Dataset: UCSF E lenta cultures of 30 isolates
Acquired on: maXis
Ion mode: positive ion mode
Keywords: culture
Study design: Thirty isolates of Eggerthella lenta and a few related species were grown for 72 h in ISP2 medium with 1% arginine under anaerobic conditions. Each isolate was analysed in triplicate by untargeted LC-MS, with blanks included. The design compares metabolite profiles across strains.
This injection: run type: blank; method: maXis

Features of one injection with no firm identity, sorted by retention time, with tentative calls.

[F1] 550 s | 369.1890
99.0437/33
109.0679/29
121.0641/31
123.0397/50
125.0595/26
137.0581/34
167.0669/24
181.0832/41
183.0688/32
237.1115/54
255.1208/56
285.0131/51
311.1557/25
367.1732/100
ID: No formula scored well. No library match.

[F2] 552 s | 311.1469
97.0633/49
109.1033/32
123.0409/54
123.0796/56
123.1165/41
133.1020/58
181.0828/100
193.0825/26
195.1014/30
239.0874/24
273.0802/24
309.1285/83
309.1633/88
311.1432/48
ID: Tentative composition C14H24NaO6+. This scan alone may not settle the call.

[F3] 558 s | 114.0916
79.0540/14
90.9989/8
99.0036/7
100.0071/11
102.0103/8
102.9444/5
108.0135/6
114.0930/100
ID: Mass differences fit H2O + NH3 to 79.0540. Ion formula C6H12NO+; adduct and structure open. This scan alone may not settle the call.

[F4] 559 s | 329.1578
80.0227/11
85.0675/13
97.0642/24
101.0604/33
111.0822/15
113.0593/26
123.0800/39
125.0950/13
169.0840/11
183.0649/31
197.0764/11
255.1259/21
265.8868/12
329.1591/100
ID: Tentative composition C14H26NaO7+. Another ion of the same compound would help confirm this.

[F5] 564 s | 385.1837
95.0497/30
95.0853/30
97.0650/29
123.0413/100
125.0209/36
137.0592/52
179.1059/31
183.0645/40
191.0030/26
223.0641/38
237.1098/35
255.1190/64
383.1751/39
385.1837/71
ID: Tentative composition C19H29O8+. This scan alone may not settle the call.

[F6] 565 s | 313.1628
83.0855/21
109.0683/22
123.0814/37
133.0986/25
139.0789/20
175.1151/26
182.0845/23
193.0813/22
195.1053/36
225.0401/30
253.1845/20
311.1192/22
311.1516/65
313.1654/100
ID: Mass differences fit C6H12O6 to 133.0986. Fragments with one fitting formula: 123.0814 C8H11O+, 83.0855 C6H11+. No formula scored well. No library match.

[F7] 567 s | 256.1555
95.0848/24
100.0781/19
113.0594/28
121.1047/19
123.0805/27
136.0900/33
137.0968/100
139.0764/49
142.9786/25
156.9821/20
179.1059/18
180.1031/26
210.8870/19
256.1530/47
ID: Tentative composition C13H22NO4+.

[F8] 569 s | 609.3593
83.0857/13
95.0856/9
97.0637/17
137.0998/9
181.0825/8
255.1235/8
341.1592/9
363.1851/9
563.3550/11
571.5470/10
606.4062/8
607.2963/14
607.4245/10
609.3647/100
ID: Mass differences fit CH2O2 to 563.3550. Tentative composition C31H54NaO10+. This scan alone may not settle the call.

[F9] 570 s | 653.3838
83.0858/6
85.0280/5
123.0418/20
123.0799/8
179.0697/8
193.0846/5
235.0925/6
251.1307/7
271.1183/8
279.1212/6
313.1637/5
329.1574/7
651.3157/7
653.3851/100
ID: Fragments with one fitting formula: 85.0280 C4H5O2+, 83.0858 C6H11+. No formula scored well. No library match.

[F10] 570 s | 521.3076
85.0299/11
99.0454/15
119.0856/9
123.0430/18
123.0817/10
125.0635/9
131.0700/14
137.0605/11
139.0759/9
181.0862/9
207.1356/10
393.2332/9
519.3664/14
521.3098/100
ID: Tentative composition C27H46NaO8+. This scan alone may not settle the call.

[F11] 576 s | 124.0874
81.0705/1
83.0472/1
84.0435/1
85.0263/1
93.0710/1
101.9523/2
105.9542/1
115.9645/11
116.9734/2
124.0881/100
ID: C6H10N3+; most likely C6H9N3 as [M+H]+. No structure assigned.

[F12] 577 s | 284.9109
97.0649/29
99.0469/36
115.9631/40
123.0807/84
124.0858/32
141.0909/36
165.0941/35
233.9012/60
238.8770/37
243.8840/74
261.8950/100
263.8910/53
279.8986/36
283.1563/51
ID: No formula scored well. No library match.

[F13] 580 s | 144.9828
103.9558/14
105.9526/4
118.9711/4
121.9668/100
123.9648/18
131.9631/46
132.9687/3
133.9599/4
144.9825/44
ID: Reads as inorganic or metal-containing ion.

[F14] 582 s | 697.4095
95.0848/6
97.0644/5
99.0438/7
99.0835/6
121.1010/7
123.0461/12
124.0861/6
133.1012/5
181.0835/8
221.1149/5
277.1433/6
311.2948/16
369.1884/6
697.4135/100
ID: Fragments with one fitting formula: 133.1012 C10H13+, 121.1010 C9H13+. No formula scored well. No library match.

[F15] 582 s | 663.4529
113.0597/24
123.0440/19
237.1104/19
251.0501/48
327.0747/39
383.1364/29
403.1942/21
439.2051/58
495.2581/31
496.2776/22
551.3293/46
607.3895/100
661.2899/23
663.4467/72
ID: Mass differences fit C4H8 to 607.3895. No formula scored well. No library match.

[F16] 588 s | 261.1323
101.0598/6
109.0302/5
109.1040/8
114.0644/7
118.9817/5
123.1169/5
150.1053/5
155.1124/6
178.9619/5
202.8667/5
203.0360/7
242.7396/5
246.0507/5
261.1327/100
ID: Fragments with one fitting formula: 123.1169 C9H15+. No formula scored well. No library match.

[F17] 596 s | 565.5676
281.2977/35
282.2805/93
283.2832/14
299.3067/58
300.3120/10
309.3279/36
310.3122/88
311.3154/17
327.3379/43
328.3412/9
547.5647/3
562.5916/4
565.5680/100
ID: Likely N-[2-(hexadecanoylamino)ethyl]octadecanamide, CCCCCCCCCCCCCCCCCC(=O)NCCNC(=O)CCCCCCCCCCCCCCC or a close isomer (C36H72N2O2, [M+H]+).
Possible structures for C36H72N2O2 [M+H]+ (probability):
0.72 N-[2-(hexadecanoylamino)ethyl]octadecanamide, CCCCCCCCCCCCCCCCCC(=O)NCCNC(=O)CCCCCCCCCCCCCCC
0.28 none of these

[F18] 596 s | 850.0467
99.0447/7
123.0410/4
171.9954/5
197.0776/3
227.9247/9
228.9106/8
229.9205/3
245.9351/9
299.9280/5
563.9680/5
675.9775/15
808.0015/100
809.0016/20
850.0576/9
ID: Mass differences fit C3H6 to 808.0015. Fragments with one fitting formula: 99.0447 C5H7O2+. No formula scored well. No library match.

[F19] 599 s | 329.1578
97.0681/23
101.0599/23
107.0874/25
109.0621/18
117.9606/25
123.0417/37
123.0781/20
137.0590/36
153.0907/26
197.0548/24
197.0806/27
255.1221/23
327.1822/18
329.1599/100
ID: Tentative composition C14H26NaO7+. Another ion of the same compound would help confirm this. Some main peaks are unassigned, so the spectrum may be mixed.

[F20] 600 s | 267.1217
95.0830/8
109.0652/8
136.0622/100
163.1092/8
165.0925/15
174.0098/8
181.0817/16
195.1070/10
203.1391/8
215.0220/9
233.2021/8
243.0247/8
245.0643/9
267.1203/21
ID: C10H15N6O3+; most likely C10H14N6O3 as [M+H]+. No structure assigned. This scan alone may not settle the call.

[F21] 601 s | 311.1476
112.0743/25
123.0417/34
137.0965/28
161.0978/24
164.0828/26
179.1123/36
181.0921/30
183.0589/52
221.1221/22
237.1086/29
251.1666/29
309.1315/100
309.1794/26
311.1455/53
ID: Tentative composition C14H24NaO6+. The call may need more than this one scan. Some main peaks are unassigned, so the spectrum may be mixed.
